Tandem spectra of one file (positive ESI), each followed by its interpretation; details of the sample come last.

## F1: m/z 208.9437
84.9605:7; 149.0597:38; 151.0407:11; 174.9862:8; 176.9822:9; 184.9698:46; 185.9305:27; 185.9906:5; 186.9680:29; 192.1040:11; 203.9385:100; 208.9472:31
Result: Reads as inorganic or metal-containing ion. Retention time: 0.2 min.

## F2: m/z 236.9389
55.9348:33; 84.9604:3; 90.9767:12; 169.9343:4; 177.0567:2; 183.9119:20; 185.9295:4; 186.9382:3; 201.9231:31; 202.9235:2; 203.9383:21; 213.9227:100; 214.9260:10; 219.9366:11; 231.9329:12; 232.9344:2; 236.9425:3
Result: Reads as inorganic or metal-containing ion. Retention time: 0.2 min.

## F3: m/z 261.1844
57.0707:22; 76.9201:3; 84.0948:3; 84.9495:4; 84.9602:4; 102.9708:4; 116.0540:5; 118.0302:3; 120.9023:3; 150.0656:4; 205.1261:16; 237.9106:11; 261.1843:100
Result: Tentative composition C17H25O2+. This scan alone may not settle the call. Retention time: 0.2 min.

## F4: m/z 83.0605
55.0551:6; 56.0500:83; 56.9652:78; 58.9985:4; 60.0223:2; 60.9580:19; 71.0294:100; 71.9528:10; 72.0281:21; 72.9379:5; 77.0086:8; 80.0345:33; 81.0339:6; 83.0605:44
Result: The ion is C4H7N2+. This scan alone may not settle the call. Much of the strong signal is not assigned to this ion. Retention time: 0.2 min.

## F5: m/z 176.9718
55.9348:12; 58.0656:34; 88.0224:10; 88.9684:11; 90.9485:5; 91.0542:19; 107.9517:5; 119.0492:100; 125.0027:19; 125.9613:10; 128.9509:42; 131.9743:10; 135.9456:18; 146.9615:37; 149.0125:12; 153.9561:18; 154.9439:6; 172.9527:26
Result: Reads as inorganic or metal-containing ion. Retention time: 0.2 min.

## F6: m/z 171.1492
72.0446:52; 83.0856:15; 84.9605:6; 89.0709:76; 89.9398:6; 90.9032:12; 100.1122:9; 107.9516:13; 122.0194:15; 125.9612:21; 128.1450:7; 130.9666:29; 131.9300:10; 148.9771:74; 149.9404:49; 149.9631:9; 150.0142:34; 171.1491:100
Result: Tentative composition C9H19N2O+. This scan alone may not settle the call. Much of the strong signal is not assigned to this ion. Retention time: 0.2 min.

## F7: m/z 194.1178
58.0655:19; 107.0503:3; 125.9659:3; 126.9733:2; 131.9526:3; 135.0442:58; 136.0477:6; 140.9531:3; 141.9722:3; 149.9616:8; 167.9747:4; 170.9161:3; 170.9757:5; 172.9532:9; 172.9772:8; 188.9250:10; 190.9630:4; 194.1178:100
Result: Ion C11H16NO2+, likely [M+H]+ of C11H15NO2; structure open. Retention time: 0.1 min.
Assigned peaks: 58.0655 C3H8N+; 107.0503 C7H7O+; 135.0442 C8H7O2+; 194.1178 C11H16NO2+ precursor

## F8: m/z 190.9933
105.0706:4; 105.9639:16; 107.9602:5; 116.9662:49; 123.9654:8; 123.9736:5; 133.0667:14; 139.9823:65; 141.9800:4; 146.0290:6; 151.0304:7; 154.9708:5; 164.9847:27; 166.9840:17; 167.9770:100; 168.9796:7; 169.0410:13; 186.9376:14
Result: Reads as inorganic or metal-containing ion. Retention time: 0.2 min.

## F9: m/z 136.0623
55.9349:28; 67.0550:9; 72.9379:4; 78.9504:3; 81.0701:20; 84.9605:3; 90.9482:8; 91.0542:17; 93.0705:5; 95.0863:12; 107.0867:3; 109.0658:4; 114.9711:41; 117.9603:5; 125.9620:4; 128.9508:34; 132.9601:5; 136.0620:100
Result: Tentative composition C5H6N5+. The call may need more than this one scan. Much of the strong signal is not assigned to this ion. Retention time: 0.2 min.

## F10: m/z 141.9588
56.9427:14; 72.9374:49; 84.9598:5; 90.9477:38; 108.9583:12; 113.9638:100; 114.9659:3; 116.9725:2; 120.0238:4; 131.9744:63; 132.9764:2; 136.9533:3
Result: Reads as inorganic or metal-containing ion. Retention time: 0.3 min.

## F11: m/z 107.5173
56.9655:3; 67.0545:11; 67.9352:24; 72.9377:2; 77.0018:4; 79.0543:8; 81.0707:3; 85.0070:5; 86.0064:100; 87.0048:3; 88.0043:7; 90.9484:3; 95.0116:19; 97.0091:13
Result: No formula scored well. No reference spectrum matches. Retention time: 0.2 min.

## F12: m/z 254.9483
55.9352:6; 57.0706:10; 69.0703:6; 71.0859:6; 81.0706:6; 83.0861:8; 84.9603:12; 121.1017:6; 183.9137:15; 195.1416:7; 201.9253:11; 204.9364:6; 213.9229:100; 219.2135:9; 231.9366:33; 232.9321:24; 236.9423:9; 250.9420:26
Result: Reads as inorganic or metal-containing ion. Retention time: 0.2 min.

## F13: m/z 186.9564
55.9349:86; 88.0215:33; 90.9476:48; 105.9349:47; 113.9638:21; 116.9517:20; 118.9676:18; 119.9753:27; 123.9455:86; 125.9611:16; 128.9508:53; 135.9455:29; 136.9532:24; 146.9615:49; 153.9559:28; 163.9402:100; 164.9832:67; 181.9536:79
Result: Reads as inorganic or metal-containing ion. Retention time: 0.1 min.

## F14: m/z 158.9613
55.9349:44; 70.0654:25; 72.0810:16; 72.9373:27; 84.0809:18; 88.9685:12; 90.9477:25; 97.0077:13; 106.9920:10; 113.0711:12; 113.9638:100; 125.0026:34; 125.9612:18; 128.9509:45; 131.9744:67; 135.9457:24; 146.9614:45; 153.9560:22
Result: Reads as inorganic or metal-containing ion. Retention time: 0.3 min.

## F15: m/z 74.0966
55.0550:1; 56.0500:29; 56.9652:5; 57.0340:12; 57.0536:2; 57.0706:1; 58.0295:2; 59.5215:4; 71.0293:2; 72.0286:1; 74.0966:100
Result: Tentative composition C4H12N+. Retention time: 0.2 min.

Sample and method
Source: Mus musculus
MS platform: Q-Exactive
Preparation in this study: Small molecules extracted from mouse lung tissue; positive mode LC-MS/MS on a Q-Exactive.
Sample: medium: high-fat diet; setting: On counter; time: 6 weeks; latitude and longitude as deposited: 32.84 N, 117.26 W; method: positive mode LC-MS/MS, Q-Exactive; genotype: LDLR knockout; treatment: air control; material: lung tissue
Data set: Mouse Lung Tissue Extract
Accession: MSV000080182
